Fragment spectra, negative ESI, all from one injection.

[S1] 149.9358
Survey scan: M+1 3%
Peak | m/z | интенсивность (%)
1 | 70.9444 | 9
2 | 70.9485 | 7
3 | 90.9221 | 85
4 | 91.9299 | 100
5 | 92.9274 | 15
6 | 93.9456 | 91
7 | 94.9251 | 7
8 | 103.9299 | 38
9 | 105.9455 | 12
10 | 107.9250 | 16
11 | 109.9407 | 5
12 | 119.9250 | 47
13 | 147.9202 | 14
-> Likely inorganic or metal-containing ion. (p = 0.80). RT = 840 s Collision energy 21.5.

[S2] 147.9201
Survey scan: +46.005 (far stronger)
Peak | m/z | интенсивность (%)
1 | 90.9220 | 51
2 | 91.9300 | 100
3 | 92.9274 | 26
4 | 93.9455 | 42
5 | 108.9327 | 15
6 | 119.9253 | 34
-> Likely inorganic or metal-containing ion. (p = 0.80). RT = 839 s Collision energy 21.5.

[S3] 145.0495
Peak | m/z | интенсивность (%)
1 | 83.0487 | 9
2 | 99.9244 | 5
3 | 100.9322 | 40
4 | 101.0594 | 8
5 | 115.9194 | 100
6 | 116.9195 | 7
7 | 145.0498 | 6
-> Likely inorganic or metal-containing ion. (p = 0.80) The spectrum may be mixed. RT = 837 s Collision energy 21.5.

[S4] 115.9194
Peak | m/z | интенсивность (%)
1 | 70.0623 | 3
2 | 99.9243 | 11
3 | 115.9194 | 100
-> Likely inorganic or metal-containing ion. A better scan would help confirm this. (p = 0.78). RT = 839 s Collision energy 21.5.

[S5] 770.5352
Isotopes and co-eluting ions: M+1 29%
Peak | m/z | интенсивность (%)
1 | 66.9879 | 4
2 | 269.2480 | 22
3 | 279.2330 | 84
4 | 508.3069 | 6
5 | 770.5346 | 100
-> Likely formula C42H78NO9P ([M-H]-, ion C42H77NO9P-). (p = 0.86). RT = 836 s Collision energy 21.5.
Fragment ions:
- m/z 269.2480 C17H33O2-
- m/z 279.2330 C18H31O2-
- m/z 770.5346 C42H77NO9P- (precursor)

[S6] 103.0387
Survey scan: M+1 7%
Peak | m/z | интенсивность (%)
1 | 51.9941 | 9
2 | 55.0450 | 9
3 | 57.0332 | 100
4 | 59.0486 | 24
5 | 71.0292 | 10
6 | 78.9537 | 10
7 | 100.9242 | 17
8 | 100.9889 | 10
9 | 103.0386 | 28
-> Mass differences fit CO2 to 59.0486, CH2O2 to 57.0332. RT = 836 s Collision energy 21.5.

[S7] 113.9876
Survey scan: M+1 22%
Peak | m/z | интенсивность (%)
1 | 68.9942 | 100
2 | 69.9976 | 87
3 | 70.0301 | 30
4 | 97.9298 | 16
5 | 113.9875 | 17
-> Mass differences fit CO2 to 69.9976. RT = 836 s Collision energy 21.5.

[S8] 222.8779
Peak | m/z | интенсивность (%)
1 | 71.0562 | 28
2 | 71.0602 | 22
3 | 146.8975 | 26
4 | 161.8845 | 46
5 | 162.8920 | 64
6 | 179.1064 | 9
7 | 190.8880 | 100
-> Likely inorganic or metal-containing ion. (p = 0.80). RT = 839 s Collision energy 21.5.

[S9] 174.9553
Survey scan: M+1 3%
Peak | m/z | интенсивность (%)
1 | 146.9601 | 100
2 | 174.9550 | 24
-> Likely inorganic or metal-containing ion. A better scan would help confirm this. (p = 0.78). RT = 837 s Collision energy 21.5.

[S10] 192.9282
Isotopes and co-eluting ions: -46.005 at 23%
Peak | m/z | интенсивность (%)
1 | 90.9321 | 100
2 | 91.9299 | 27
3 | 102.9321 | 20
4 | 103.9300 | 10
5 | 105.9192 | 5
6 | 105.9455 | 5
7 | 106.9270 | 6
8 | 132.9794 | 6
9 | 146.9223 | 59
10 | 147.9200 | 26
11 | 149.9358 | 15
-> Likely inorganic or metal-containing ion. (p = 0.80). RT = 836 s Collision energy 21.5.

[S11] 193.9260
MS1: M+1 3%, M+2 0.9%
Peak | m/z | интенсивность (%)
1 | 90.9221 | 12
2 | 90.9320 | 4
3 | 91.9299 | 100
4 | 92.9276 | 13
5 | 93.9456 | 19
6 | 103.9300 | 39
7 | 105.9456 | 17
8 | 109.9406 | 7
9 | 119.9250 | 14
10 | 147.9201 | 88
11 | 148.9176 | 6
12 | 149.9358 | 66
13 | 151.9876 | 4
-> Likely inorganic or metal-containing ion. (p = 0.80). RT = 836 s Collision energy 21.5.

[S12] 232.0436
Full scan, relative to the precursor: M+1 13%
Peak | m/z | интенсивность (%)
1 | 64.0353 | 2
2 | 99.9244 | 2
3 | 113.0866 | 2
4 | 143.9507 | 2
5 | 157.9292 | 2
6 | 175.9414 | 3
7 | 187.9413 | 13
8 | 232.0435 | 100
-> Likely inorganic or metal-containing ion. (p = 0.80). RT = 839 s Collision energy 21.5.

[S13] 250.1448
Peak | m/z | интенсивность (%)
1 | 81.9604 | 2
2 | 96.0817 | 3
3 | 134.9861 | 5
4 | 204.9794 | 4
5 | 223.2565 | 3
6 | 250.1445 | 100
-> Likely inorganic or metal-containing ion. A better scan would help confirm this. (p = 0.78). RT = 841 s Collision energy 21.5.

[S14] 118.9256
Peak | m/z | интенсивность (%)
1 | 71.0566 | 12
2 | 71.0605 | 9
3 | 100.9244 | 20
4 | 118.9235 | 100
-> Likely inorganic or metal-containing ion. A better scan would help confirm this. (p = 0.78) The spectrum may be mixed. RT = 840 s Collision energy 21.5.

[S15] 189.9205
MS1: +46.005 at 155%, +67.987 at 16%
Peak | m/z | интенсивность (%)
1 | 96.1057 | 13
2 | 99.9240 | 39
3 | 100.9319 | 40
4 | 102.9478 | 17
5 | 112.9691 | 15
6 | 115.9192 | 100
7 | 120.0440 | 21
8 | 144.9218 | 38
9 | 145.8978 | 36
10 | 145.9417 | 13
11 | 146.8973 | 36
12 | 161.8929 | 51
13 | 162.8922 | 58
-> Likely inorganic or metal-containing ion. (p = 0.80). RT = 837 s Collision energy 21.5.

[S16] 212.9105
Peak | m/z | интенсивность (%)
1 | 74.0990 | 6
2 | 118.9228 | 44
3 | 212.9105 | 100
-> Likely inorganic or metal-containing ion. A better scan would help confirm this. (p = 0.78). RT = 838 s Collision energy 21.5.

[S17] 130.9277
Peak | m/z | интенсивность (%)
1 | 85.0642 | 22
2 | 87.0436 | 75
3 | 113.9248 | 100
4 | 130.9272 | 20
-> Likely inorganic or metal-containing ion. A better scan would help confirm this. (p = 0.78) The spectrum may be mixed. RT = 838 s Collision energy 21.5.

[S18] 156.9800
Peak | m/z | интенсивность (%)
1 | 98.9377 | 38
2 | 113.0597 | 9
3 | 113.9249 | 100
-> Likely inorganic or metal-containing ion. (p = 0.80). RT = 840 s Collision energy 21.5.

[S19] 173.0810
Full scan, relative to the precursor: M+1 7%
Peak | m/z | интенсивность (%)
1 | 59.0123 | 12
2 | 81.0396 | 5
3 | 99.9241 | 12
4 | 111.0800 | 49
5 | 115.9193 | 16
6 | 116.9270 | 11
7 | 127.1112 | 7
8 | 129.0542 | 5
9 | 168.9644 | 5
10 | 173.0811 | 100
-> Likely inorganic or metal-containing ion. A better scan would help confirm this. (p = 0.78). RT = 840 s Collision energy 21.5.

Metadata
Species: Solanum lycopersicum
Mass spectrometer: Thermo Q Exactive Plus Orbitrap
Strain: Moneymaker
Treatment: control (no waterlogging)
Extract: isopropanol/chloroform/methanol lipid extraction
Material: roots
Method: C30 reversed phase, negative mode
This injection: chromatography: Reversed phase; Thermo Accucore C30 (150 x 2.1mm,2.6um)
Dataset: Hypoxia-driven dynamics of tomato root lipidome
